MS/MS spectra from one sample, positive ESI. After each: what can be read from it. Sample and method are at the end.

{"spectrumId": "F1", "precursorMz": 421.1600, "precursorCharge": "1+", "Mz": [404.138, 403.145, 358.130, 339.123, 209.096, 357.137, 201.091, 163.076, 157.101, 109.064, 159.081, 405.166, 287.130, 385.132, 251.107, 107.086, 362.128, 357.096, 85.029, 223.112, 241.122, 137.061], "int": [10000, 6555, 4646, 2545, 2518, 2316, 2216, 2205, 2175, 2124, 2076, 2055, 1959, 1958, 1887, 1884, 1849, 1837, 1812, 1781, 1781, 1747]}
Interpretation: Low-mass fragments fit 157.101 C12H13+, 137.061 C8H9O2+, 107.086 C8H11+, 85.029 C4H5O2+. Formula: undetermined. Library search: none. Observed at 3.4 min.

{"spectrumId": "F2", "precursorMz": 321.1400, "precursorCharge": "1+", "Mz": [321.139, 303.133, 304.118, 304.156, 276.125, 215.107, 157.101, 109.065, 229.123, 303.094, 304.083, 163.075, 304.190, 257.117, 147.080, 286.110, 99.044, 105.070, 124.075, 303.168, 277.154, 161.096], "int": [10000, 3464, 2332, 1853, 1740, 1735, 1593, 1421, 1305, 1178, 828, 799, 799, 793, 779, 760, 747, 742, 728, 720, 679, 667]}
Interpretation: Likely metal adduct ion. (p = 0.56). Observed at 3.4 min.

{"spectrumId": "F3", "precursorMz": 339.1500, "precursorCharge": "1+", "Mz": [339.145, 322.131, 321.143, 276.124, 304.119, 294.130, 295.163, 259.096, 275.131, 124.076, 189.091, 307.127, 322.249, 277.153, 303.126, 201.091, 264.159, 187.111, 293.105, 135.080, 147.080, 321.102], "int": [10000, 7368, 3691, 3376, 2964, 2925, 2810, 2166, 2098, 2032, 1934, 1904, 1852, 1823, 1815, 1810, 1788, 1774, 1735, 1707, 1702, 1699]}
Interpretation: Precursor loses CH3NO to 294.130. Formula: undetermined. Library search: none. Observed at 3.5 min.

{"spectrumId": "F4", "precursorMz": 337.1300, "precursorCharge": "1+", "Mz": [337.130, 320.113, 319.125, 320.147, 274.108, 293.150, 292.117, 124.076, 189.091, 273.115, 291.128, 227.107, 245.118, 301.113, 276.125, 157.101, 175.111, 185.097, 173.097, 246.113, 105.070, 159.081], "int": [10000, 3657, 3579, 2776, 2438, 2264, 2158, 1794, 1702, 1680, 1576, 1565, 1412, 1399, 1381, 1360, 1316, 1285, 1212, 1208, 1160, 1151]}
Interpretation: Precursor loses CH2O2 + H2O to 273.115. Low-mass fragments fit 157.101 C12H13+, 105.070 C8H9+. Formula: undetermined. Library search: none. Observed at 3.5 min.

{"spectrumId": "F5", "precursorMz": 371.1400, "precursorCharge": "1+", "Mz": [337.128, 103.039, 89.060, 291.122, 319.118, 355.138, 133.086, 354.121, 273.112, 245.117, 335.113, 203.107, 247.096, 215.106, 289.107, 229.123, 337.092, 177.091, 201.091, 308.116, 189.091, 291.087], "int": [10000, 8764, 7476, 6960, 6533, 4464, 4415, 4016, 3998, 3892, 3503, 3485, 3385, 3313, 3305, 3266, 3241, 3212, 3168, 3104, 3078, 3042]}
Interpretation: Probably not a sample metabolite as such: calcium adduct ion, CaC13H31O7S+. (p = 0.67). Observed at 3.5 min.

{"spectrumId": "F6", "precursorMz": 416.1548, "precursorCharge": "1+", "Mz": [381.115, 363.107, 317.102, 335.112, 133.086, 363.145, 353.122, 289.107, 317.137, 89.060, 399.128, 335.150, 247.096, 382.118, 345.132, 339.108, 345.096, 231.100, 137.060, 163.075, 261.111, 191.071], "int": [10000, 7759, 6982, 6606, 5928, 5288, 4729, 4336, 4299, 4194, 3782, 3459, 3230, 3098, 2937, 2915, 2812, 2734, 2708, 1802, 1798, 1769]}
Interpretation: Best ion formula, uncertain: C18H26NO10+. (p = 0.79). Observed at 3.5 min.
Peaks: 399.128 C18H23O10+ loss of NH3; 363.107 C18H19O8+ loss of 2 H2O + NH3; 353.122 C17H21O8+ loss of CH5NO2; 345.096 C18H17O7+ loss of H9NO3; 339.108 C16H19O8+ loss of C2H7NO2; 335.112 C17H19O7+ loss of CH7NO3; 317.102 C17H17O6+ loss of CH9NO4; 289.107 C16H17O5+ loss of C2H9NO5; 261.111 C15H17O4+ loss of C3H9NO6; 247.096 C14H15O4+ loss of C4H11NO6; 231.100 C14H15O3+ loss of C4H11NO7; 191.071 C11H11O3+; 163.075 C10H11O2+; 137.060 C8H9O2+; 133.086 C6H13O3+; 89.060 C4H9O2+

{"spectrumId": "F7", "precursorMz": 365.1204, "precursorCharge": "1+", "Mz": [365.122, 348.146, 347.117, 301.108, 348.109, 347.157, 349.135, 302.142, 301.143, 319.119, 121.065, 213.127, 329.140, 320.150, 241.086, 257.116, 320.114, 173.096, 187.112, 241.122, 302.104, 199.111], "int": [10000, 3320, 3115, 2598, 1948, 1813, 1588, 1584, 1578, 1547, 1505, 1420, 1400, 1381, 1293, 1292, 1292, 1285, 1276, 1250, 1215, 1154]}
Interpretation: Formula: undetermined. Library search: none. Observed at 3.5 min.

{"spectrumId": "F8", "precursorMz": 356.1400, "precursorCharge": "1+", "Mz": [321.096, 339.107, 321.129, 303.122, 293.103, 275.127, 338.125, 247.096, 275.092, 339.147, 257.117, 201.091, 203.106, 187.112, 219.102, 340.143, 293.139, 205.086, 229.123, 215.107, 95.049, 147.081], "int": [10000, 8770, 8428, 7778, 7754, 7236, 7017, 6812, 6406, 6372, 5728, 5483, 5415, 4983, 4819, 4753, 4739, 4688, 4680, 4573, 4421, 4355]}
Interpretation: Formula: undetermined. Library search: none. Observed at 3.5 min.

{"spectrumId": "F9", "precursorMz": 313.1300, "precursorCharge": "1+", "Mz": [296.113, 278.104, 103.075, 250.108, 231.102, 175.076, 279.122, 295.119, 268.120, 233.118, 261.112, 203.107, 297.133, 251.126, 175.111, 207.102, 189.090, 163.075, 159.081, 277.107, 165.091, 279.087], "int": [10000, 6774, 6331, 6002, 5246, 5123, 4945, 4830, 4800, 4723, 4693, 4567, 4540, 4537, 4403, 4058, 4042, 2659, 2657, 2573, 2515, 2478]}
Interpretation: Precursor loses H2O to 295.119. Formula: undetermined. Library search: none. Observed at 3.5 min.

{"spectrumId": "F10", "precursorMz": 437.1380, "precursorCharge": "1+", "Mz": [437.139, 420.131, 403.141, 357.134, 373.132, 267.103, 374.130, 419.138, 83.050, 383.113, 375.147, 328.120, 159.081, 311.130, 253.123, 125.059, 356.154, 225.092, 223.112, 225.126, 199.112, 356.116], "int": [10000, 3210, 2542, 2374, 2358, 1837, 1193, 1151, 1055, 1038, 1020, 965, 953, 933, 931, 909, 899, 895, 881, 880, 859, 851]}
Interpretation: Formula: undetermined. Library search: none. Observed at 3.5 min.

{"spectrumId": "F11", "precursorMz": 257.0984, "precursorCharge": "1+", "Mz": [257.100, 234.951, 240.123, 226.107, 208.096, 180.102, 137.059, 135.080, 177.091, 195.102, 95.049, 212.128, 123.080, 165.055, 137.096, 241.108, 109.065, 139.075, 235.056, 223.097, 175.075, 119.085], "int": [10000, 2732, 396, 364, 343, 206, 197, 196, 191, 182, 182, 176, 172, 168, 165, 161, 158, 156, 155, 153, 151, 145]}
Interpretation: Best ion formula, uncertain: C10H18NaO6+. Another ion of the same compound would help confirm this. Observed at 3.5 min.

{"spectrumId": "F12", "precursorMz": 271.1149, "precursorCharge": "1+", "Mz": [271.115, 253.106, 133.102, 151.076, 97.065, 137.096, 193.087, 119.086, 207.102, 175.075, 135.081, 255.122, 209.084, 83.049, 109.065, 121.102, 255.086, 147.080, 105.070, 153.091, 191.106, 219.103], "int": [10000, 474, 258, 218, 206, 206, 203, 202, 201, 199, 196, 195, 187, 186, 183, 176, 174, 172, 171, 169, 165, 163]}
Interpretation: Best ion formula, uncertain: C11H20NaO6+. This spectrum alone may not be enough to confirm it. (p = 0.61). Observed at 3.6 min.
Peaks: 271.115 precursor; 255.086 C10H16NaO6+ loss of CH4; 253.106 C11H18NaO5+ loss of H2O; 193.087 C11H13O3+ loss of H7NaO3; 175.075 C11H11O2+ loss of H9NaO4; 153.091 C9H13O2+ loss of C2H7NaO4; 151.076 C9H11O2+ loss of C2H9NaO4; 147.080 C10H11O+ loss of CH9NaO5; 137.096 C9H13O+ loss of C2H7NaO5; 135.081 C9H11O+ loss of C2H9NaO5; 133.102 C10H13+ loss of CH7NaO6; 121.102 C9H13+ loss of C2H7NaO6; 119.086 C9H11+ loss of C2H9NaO6; 109.065 C7H9O+ loss of C4H11NaO5; 105.070 C8H9+ loss of C3H11NaO6; 97.065 C6H9O+ loss of C5H11NaO5; 83.049 C5H7O+ loss of C6H13NaO5

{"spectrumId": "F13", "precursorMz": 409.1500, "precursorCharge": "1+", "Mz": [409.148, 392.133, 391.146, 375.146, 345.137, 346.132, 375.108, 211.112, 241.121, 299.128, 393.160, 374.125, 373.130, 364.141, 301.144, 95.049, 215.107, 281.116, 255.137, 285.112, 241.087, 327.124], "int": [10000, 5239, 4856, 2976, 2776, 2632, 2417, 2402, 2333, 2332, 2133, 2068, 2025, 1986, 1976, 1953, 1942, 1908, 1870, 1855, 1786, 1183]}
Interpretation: C20H25O9+; most likely C20H24O9 as [M+H]+. No structure assigned. A better scan would help confirm this. (p = 0.88). Observed at 3.6 min.
Peaks: 409.148 precursor; 375.108 C19H19O8+ loss of CH6O; 373.130 C20H21O7+ loss of 2 H2O; 327.124 C19H19O5+ loss of CH6O4; 301.144 C18H21O4+ loss of C2H4O5; 299.128 C18H19O4+ loss of C2H6O5; 285.112 C17H17O4+ loss of C3H8O5; 281.116 C18H17O3+ loss of C2H8O6; 255.137 C17H19O2+ loss of C3H6O7; 241.121 C16H17O2+ loss of C4H8O7; 241.087 C15H13O3+ loss of C5H12O6; 215.107 C14H15O2+ loss of C6H10O7; 211.112 C15H15O+ loss of C5H10O8; 95.049 C6H7O+

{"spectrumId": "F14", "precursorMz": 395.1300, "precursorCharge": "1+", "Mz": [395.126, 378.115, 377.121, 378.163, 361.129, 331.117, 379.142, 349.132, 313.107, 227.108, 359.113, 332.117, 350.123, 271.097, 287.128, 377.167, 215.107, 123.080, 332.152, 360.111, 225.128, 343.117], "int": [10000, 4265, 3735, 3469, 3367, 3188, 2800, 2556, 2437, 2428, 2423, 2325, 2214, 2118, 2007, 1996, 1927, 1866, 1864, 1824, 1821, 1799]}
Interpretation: Likely metal adduct ion. (p = 0.71). Observed at 3.6 min.

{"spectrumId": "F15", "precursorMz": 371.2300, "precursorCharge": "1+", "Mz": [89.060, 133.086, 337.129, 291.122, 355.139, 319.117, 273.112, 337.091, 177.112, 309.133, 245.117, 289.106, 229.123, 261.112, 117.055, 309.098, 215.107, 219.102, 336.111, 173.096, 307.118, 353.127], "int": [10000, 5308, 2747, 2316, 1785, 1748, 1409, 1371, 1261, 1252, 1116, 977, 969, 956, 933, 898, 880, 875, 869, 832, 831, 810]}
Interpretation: Tentatively Octaethylene glycol, OCCOCCOCCOCCOCCOCCOCCOCCO or a related isomer (C16H34O9, [M+H]+). A better scan would help confirm this. (p = 0.50). Observed at 3.6 min.
Peaks: 177.112 C8H17O4+ loss of C8H18O5; 173.096 C12H13O+ loss of C4H22O8; 133.086 C6H13O3+; 117.055 C5H9O3+; 89.060 C4H9O2+
Structure candidates for C16H34O9 [M+H]+, most likely first: Octaethylene glycol, OCCOCCOCCOCCOCCOCCOCCOCCO: 41%; other: 59%

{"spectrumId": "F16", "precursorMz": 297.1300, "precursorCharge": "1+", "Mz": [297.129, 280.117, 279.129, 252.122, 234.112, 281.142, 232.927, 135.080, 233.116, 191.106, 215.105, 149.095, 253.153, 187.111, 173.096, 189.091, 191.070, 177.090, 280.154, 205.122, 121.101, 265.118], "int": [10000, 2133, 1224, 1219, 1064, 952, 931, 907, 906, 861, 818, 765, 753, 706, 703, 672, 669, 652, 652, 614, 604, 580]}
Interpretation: Probably not a sample metabolite as such: calcium adduct ion, CaC13H25N2OS+. (p = 0.55). Observed at 3.6 min.

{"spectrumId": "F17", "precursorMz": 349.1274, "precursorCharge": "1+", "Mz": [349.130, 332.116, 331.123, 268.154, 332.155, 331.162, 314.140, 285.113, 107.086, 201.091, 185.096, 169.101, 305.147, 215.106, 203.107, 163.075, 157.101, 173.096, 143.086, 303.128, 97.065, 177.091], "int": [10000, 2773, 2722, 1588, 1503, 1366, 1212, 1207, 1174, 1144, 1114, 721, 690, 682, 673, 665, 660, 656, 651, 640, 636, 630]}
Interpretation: Best ion formula, uncertain: C18H21O7+. A better scan would help confirm this. (p = 0.72). Observed at 3.6 min.
Peaks: 349.130 precursor; 285.113 C17H17O4+ loss of CH2O2 + H2O; 215.106 C14H15O2+ loss of C4H6O5; 203.107 C13H15O2+ loss of C5H6O5; 201.091 C13H13O2+ loss of C5H8O5; 185.096 C13H13O+ loss of C5H8O6; 177.091 C11H13O2+ loss of C7H8O5; 173.096 C12H13O+ loss of C6H8O6; 169.101 C13H13+ loss of C5H8O7; 163.075 C10H11O2+ loss of C8H10O5; 157.101 C12H13+ loss of C6H8O7; 143.086 C11H11+; 107.086 C8H11+; 97.065 C6H9O+

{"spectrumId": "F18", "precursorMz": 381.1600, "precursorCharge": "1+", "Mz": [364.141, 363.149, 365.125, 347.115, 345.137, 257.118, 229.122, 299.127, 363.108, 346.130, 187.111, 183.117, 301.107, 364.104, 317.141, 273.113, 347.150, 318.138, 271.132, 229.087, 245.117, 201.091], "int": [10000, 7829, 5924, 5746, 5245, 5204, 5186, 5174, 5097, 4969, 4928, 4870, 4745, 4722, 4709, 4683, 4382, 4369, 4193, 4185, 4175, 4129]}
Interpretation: Precursor loses H2O to 363.149. Formula: undetermined. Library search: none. Observed at 3.6 min.

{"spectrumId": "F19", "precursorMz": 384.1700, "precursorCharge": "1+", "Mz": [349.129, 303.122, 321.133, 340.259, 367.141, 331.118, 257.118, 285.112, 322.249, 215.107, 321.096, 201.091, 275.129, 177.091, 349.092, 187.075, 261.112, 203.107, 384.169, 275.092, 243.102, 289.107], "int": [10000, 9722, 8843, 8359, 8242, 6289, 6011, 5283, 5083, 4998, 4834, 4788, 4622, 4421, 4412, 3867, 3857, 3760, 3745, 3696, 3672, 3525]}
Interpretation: Likely metal adduct ion. (p = 0.68). Observed at 3.7 min.

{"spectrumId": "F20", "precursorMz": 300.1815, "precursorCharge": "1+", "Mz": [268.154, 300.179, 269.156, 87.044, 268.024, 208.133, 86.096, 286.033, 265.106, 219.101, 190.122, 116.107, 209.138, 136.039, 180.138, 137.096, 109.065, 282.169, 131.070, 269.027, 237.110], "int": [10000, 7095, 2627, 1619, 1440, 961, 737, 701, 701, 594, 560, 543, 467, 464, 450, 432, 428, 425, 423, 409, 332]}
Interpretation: Best ion formula, uncertain: C15H26NO5+. A better scan would help confirm this. (p = 0.87). Observed at 3.7 min.
Peaks: 300.179 precursor; 282.169 C15H24NO4+ loss of H2O; 268.154 C14H22NO4+ loss of CH4O; 219.101 C13H15O3+ loss of C2H11NO2; 208.133 C12H18NO2+ loss of C3H8O3; 190.122 C12H16NO+ loss of C3H10O4; 180.138 C11H18NO+ loss of C4H8O4; 137.096 C9H13O+ loss of C6H13NO4; 136.039 C7H6NO2+ loss of C8H20O3; 131.070 C6H11O3+ loss of C9H15NO2; 116.107 C6H14NO+ loss of C9H12O4; 109.065 C7H9O+ loss of C8H17NO4; 87.044 C4H7O2+; 86.096 C5H12N+

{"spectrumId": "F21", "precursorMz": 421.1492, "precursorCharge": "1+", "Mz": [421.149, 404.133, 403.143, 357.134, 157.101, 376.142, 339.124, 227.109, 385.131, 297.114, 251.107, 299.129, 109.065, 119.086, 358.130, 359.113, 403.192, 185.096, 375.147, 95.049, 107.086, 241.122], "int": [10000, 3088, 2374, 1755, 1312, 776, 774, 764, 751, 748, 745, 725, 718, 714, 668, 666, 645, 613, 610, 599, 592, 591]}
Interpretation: Best ion formula, uncertain: C21H25O9+. (p = 0.80). Observed at 3.7 min.
Peaks: 421.149 precursor; 385.131 C21H21O7+ loss of 2 H2O; 359.113 C19H19O7+ loss of C2H6O2; 357.134 C20H21O6+ loss of CH2O2 + H2O; 339.124 C20H19O5+ loss of CH6O4; 299.129 C18H19O4+ loss of C3H6O5; 297.114 C18H17O4+ loss of C3H8O5; 251.107 C17H15O2+ loss of C4H10O7; 241.122 C16H17O2+ loss of C5H8O7; 185.096 C13H13O+; 157.101 C12H13+; 119.086 C9H11+; 109.065 C7H9O+; 107.086 C8H11+; 95.049 C6H7O+

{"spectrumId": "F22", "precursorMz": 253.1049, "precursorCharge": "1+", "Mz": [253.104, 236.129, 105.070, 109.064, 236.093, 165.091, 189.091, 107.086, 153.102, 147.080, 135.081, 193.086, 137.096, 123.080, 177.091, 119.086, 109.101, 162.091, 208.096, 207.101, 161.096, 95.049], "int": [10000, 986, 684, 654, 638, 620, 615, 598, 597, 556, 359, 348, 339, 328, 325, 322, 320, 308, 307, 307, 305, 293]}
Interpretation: Best ion formula, uncertain: C11H18NaO5+. A better scan would help confirm this. (p = 0.69). Observed at 3.7 min.
Peaks: 253.104 precursor; 207.101 C10H16NaO3+ loss of CH2O2; 193.086 C11H13O3+ loss of H5NaO2; 177.091 C11H13O2+ loss of H5NaO3; 165.091 C10H13O2+ loss of CH5NaO3; 161.096 C11H13O+ loss of H5NaO4; 147.080 C10H11O+ loss of CH7NaO4; 137.096 C9H13O+ loss of C2H5NaO4; 135.081 C9H11O+ loss of C2H7NaO4; 123.080 C8H11O+ loss of C3H7NaO4; 119.086 C9H11+ loss of C2H7NaO5; 109.101 C8H13+ loss of C3H5NaO5; 109.064 C7H9O+ loss of C4H9NaO4; 107.086 C8H11+ loss of C3H7NaO5; 105.070 C8H9+ loss of C3H9NaO5; 95.049 C6H7O+ loss of C5H11NaO4

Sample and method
Source given for the study: environmental samples
Instrument: Q Exactive
Preparation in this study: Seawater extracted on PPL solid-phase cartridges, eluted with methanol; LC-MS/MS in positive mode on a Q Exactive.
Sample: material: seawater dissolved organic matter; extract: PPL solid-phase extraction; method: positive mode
Project: Marine DOM Hawaii K-Bay Survey
Repository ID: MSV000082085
